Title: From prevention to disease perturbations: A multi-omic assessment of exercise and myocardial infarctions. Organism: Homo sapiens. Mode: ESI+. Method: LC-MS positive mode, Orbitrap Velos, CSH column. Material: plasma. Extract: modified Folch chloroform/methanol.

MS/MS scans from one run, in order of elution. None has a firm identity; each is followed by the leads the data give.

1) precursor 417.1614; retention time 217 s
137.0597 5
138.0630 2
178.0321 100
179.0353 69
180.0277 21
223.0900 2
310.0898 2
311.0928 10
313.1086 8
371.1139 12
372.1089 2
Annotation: Candidate ion formulas, none certain: C17H29N4O4S2+ (score 0.15, explains 85%).

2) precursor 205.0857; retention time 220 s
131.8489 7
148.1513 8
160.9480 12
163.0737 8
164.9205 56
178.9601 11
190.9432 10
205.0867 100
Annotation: Tentative composition C12H13O3+. A better scan would help confirm this.

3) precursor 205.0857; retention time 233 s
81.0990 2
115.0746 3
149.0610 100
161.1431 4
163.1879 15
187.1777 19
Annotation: Ion formula C12H13O3+; adduct and structure open. A better scan would help confirm this.

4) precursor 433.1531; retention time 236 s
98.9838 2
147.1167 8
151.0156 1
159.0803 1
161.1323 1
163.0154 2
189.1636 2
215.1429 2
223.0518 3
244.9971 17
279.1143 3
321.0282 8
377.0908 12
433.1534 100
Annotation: Candidate ion formulas, none certain: C19H31O7P2+ (score 0.42, explains 97%); C24H27NaO4P+ (score 0.12, explains 100%). Mass differences fit C4H8 to 377.0908. By mass alone: 161.1323 C12H17+, 147.1167 C11H15+.

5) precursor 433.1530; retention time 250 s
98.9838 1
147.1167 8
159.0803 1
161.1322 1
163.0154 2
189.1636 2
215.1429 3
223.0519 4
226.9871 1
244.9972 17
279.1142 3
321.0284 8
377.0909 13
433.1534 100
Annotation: Candidate ion formulas, none certain: C19H31O7P2+ (score 0.42, explains 97%); C24H27NaO4P+ (score 0.12, explains 100%). Mass differences fit C4H8 to 377.0909. By mass alone: 161.1322 C12H17+, 147.1167 C11H15+.

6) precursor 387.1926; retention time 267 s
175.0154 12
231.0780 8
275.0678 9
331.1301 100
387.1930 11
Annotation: Candidate ion formulas, none certain: C19H32O6P+ (score 0.22, explains 100%). Mass differences fit C4H8 to 331.1301.

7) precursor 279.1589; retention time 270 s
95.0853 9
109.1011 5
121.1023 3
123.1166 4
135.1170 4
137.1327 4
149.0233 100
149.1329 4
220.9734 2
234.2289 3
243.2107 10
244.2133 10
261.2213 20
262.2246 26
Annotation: Likely formula C16H22O4 ([M+H]+, ion C16H23O4+). Class: Benzene and substituted derivatives. Estimated probability 0.91.
Assigned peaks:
  95.0853: C7H11+
  109.1011: C8H13+
  123.1166: C9H15+
  149.0233: C8H5O3+
  149.1329: C11H17+
Chance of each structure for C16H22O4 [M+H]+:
  30% Dibutyl phthalate, CCCCOC(=O)c1ccccc1C(=O)OCCCC
  7% Diisobutyl phthalate, CC(C)COC(=O)c1ccccc1C(=O)OCC(C)C
  5% MEHP, CCCCC(CC)COC(=O)c1ccccc1C(=O)O
  58% other

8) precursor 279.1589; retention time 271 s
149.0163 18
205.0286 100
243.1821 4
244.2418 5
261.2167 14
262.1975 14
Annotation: Ion formula C16H23O4+; adduct and structure open. A better scan would help confirm this. Much of the strong signal is not assigned to this ion.
